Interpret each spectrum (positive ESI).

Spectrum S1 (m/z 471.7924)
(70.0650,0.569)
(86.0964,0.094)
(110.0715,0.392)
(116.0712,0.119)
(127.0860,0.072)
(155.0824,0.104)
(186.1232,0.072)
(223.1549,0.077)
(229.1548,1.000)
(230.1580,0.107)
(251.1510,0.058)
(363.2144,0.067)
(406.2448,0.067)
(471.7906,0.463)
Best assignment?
Fragments with one fitting formula: 116.0712 C5H10NO2+, 86.0964 C5H12N+, 70.0650 C4H8N+. Possible markers: 70.0650 (proline immonium). Observed at 6.5 min.

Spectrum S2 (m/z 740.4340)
(70.0651,0.224) [C4H8N+]
(155.0821,0.261) [C7H11N2O2+]
(183.1500,0.169)
(211.1447,0.108) [C11H19N2O2+]
(217.1339,0.210) [C13H17N2O+]
(229.1554,0.661) [C11H21N2O3+]
(230.1574,0.084)
(245.1289,0.077) [C14H17N2O2+]
(252.1351,0.108) [C12H18N3O3+]
(268.1667,0.064) [C13H22N3O3+]
(371.2090,0.293)
(399.2039,0.172)
(484.2934,0.072)
(740.4339,1.000) [precursor]
Identity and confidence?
Best ion formula, uncertain: C38H58N7O8+. (p = 0.74). Observed at 6.6 min.

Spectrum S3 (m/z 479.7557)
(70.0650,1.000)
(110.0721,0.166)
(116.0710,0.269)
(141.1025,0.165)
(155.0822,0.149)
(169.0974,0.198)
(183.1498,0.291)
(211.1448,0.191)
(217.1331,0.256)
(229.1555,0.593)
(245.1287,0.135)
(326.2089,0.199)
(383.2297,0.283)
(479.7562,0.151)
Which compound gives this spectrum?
Fragments with one fitting formula: 116.0710 C5H10NO2+, 70.0650 C4H8N+. Possible markers: 70.0650 (proline immonium). Observed at 6.4 min.

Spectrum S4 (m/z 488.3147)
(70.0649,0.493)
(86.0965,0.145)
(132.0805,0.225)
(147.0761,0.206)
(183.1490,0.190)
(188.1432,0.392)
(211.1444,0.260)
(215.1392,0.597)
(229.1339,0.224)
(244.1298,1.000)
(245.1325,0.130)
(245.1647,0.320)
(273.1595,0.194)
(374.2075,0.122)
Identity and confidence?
Fragments with one fitting formula: 147.0761 C5H11N2O3+, 132.0805 C9H10N+, 86.0965 C5H12N+, 70.0649 C4H8N+. Possible markers: 70.0649 (proline immonium). Observed at 6.5 min.

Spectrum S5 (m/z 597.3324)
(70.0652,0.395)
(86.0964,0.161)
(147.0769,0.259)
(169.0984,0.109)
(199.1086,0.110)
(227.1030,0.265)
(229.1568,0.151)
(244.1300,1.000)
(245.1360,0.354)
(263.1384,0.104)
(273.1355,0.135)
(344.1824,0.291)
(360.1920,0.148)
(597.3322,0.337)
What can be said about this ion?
Fragments with one fitting formula: 86.0964 C5H12N+, 70.0652 C4H8N+. Possible markers: 86.0964 (leucine or isoleucine immonium), 70.0652 (proline immonium). Observed at 6.6 min.

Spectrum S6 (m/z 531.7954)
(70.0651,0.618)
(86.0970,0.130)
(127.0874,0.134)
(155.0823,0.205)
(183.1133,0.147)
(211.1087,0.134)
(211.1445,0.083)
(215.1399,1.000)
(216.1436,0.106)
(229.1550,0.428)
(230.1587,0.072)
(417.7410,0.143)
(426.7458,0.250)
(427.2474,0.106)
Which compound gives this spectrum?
Fragments with one fitting formula: 127.0874 C6H11N2O+, 86.0970 C5H12N+, 70.0651 C4H8N+. Possible markers: 70.0651 (proline immonium). Observed at 6.5 min.

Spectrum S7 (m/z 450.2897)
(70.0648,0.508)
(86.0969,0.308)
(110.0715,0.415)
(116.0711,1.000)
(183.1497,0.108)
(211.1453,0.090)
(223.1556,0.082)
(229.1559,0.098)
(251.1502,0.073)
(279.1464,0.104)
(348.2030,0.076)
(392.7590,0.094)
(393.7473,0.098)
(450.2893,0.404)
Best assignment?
Fragments with one fitting formula: 116.0711 C5H10NO2+, 86.0969 C5H12N+, 70.0648 C4H8N+. Possible markers: 86.0969 (leucine or isoleucine immonium), 70.0648 (proline immonium). Observed at 6.5 min.

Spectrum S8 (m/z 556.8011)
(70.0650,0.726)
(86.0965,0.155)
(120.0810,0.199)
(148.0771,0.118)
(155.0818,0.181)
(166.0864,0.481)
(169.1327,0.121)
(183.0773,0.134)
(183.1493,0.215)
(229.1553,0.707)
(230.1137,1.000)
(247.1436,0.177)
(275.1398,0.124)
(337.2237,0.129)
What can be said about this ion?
Fragments with one fitting formula: 86.0965 C5H12N+, 70.0650 C4H8N+. Possible markers: 86.0965 (leucine or isoleucine immonium), 70.0650 (proline immonium). Observed at 6.5 min.

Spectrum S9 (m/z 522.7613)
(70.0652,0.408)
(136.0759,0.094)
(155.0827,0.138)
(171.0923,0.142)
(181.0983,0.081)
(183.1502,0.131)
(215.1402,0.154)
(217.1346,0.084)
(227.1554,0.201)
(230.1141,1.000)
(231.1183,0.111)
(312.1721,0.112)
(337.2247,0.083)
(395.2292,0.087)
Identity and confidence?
Fragments with one fitting formula: 70.0652 C4H8N+. Possible markers: 70.0652 (proline immonium). Observed at 6.5 min.

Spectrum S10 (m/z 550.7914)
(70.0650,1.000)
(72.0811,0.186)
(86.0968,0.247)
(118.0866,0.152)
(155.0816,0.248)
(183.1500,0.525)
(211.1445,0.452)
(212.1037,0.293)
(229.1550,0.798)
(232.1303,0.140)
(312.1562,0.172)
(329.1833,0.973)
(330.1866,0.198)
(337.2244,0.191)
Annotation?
Fragments with one fitting formula: 118.0866 C5H12NO2+, 86.0968 C5H12N+, 72.0811 C4H10N+, 70.0650 C4H8N+. Possible markers: 86.0968 (leucine or isoleucine immonium), 70.0650 (proline immonium). Observed at 6.6 min.

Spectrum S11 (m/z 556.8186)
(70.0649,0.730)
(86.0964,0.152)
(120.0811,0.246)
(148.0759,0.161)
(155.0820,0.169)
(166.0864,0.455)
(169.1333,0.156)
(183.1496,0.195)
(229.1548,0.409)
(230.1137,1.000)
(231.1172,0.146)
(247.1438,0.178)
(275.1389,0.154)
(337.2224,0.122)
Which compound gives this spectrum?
Fragments with one fitting formula: 86.0964 C5H12N+, 70.0649 C4H8N+. Possible markers: 86.0964 (leucine or isoleucine immonium), 70.0649 (proline immonium). Observed at 6.5 min.

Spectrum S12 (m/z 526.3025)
(70.0653,0.316) [C4H8N+]
(86.0969,0.140) [C5H12N+]
(144.0815,0.230) [C10H10N+]
(158.0846,0.309) [C10H10N2+•]
(171.0922,0.722) [C11H11N2+]
(181.0977,0.227) [C9H13N2O2+]
(215.1398,0.411) [C10H19N2O3+]
(227.1549,0.625) [C15H19N2+]
(228.1585,0.091)
(268.1457,0.119) [C16H18N3O+]
(284.1746,0.087) [C17H22N3O+]
(312.1708,0.232) [C18H22N3O2+]
(395.2288,0.189) [C19H31N4O5+]
(526.3021,1.000) [precursor]
Which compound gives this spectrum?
Best ion formula, uncertain: C28H40N5O5+. (p = 0.66). Observed at 6.4 min.
Candidates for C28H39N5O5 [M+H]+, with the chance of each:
  CC(C)CC1NC(C(=O)NCC(=O)N2CCCC2C(=O)NC(C(=O)O)C(C)C)Cc2c[nH]c3cccc1c23 (in silico) (11%)
  none of these (89%)

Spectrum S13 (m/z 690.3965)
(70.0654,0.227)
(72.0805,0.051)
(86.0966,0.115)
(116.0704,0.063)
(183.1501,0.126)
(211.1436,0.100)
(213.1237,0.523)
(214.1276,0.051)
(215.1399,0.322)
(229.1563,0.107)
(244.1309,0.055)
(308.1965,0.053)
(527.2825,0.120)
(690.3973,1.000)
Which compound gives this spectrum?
Fragments with one fitting formula: 116.0704 C5H10NO2+, 86.0966 C5H12N+, 72.0805 C4H10N+, 70.0654 C4H8N+. Possible markers: 86.0966 (leucine or isoleucine immonium), 70.0654 (proline immonium). Observed at 6.4 min.

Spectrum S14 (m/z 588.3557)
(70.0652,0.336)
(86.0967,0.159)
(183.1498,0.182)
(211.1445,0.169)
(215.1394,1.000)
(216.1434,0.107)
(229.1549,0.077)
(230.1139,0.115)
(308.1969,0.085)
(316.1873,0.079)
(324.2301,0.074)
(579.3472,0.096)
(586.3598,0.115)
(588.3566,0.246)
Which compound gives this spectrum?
Fragments with one fitting formula: 86.0967 C5H12N+, 70.0652 C4H8N+. Possible markers: 86.0967 (leucine or isoleucine immonium), 70.0652 (proline immonium). Observed at 6.4 min.

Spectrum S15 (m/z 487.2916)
(70.0650,0.528) [C4H8N+]
(86.0969,0.112) [C5H12N+]
(132.0812,0.174) [C9H10N+]
(147.0763,0.201) [C5H11N2O3+]
(183.1501,0.140)
(188.1441,0.388) [C13H18N+]
(211.1446,0.258) [C11H19N2O2+]
(215.1399,0.505) [C10H19N2O3+]
(229.1344,0.176) [C14H17N2O+]
(244.1301,1.000) [C10H18N3O4+]
(245.1331,0.120)
(245.1655,0.285) [C15H21N2O+]
(273.1612,0.164) [C16H21N2O2+]
(487.2917,0.622) [precursor]
Best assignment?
Ion C26H39N4O5+, likely [M+H]+ of C26H38N4O5; structure open. A better scan would help confirm this. (p = 0.72). Observed at 6.5 min.

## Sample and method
Sample origin: Burkholderia
Instrument: impact
Run details: strain: Burkholderia ambifaria H14274; extract: solid-phase extraction; treatment: untreated control; medium: LB
Dataset: Burkholderia trimethoprim LB
